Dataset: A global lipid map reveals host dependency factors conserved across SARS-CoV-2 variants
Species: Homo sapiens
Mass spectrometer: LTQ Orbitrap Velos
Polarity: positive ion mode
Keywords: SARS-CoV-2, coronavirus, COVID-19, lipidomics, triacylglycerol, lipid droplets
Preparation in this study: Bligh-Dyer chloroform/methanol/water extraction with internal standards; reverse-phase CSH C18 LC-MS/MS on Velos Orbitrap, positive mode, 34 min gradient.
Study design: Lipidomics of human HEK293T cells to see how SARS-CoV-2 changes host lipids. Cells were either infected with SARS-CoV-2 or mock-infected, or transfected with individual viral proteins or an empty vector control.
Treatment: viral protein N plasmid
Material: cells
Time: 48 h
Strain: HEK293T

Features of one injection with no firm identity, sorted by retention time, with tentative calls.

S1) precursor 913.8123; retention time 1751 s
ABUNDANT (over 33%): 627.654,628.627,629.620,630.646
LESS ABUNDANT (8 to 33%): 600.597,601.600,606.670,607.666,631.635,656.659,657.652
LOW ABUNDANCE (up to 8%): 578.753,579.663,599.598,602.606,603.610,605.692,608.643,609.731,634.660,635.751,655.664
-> Best ion formula, uncertain: C57H108NaO6+. The selected precursor is its M+2 isotope peak.

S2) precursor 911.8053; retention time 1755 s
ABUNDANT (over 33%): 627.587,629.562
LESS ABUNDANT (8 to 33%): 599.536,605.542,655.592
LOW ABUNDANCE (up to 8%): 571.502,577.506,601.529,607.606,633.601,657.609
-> Composition C57H108NaO6+; not identified further. This scan alone may not settle the call.

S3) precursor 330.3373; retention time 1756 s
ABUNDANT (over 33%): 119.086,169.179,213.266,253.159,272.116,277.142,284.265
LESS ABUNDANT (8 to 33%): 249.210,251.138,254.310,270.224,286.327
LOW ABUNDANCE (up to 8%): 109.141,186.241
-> Best ion formula, uncertain: C20H44NO2+. Much of the strong signal is not assigned to this ion.

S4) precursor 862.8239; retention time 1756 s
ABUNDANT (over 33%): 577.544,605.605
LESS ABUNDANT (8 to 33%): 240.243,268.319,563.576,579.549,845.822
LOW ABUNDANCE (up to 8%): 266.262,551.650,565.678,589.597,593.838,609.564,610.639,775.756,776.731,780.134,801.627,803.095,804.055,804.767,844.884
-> Best ion formula, uncertain: C55H108NO5+. This scan alone may not settle the call.

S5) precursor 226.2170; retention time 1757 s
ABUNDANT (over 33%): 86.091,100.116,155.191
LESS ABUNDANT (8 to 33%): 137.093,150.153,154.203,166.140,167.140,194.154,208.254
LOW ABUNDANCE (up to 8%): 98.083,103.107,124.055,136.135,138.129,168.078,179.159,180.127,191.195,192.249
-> Best ion formula, uncertain: C14H28NO+. This scan alone may not settle the call. Much of the strong signal is not assigned to this ion.

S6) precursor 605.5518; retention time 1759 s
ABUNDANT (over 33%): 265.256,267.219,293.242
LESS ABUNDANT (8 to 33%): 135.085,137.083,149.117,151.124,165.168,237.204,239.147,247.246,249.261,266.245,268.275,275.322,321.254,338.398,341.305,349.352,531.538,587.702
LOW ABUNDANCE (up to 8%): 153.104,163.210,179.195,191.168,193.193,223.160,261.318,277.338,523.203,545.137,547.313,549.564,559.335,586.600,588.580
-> Composition C39H73O4+; not identified further. This scan alone may not settle the call. Much of the strong signal is not assigned to this ion.

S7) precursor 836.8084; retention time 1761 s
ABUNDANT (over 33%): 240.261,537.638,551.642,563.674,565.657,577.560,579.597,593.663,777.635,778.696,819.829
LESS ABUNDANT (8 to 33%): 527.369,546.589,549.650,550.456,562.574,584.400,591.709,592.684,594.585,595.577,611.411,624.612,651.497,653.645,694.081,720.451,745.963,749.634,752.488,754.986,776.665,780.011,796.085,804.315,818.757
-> Best ion formula, uncertain: C53H106NO5+.

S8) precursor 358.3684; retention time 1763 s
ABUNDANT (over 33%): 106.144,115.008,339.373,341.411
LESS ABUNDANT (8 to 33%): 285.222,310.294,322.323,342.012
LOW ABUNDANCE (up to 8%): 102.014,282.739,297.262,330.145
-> Best ion formula, uncertain: C22H48NO2+.

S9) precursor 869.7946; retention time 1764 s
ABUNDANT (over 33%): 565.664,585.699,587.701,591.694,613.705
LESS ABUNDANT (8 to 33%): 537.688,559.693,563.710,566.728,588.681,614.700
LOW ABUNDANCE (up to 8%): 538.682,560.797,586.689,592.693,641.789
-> Best ion formula, uncertain: C55H106NaO5+. Another ion of the same compound would help confirm this.

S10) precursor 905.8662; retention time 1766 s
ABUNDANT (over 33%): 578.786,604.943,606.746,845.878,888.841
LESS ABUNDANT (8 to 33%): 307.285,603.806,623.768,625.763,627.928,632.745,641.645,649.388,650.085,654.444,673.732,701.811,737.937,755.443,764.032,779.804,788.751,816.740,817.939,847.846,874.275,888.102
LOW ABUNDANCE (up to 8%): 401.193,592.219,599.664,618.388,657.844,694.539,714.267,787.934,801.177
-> Best ion formula, uncertain: C57H113N2O5+.

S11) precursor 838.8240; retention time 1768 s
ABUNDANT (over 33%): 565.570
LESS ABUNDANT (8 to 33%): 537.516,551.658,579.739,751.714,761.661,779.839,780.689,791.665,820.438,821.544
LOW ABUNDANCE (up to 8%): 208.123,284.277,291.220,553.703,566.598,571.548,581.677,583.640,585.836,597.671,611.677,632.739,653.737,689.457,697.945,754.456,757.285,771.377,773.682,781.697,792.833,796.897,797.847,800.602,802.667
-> Best ion formula, uncertain: C53H108NO5+. This scan alone may not settle the call. Much of the strong signal is not assigned to this ion.

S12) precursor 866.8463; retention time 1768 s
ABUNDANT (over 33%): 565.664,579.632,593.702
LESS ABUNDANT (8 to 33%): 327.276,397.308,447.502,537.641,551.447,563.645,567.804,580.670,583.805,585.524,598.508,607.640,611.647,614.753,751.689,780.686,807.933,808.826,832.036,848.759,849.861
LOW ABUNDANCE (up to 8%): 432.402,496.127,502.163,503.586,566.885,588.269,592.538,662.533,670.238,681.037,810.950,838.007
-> Best ion formula, uncertain: C55H110NO5+. The selected precursor is its M+2 isotope peak.

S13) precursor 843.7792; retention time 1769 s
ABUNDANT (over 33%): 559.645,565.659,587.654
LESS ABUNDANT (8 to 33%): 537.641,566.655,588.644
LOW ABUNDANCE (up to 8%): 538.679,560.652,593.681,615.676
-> Best ion formula, uncertain: C53H104NaO5+. Another ion of the same compound would help confirm this.

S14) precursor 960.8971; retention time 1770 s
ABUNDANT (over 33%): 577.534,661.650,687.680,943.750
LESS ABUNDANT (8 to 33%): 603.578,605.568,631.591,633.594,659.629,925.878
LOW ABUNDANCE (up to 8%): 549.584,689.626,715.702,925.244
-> Ion C61H118NO6+, likely [M+NH4]+ of C61H114O6; structure open.

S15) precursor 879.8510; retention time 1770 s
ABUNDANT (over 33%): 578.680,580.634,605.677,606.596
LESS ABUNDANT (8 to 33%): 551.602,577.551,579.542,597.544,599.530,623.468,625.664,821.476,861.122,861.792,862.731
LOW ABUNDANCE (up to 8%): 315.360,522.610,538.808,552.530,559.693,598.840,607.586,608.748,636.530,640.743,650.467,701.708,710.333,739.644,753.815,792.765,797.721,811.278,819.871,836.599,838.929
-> Best ion formula, uncertain: C55H111N2O5+. Another ion of the same compound would help confirm this.

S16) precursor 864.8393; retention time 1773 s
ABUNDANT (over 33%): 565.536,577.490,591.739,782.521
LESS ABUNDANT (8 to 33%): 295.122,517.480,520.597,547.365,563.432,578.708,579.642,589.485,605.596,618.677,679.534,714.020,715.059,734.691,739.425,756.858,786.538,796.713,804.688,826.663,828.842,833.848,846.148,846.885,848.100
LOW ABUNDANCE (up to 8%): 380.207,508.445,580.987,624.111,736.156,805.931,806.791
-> Best ion formula, uncertain: C55H110NO5+. This scan alone may not settle the call.
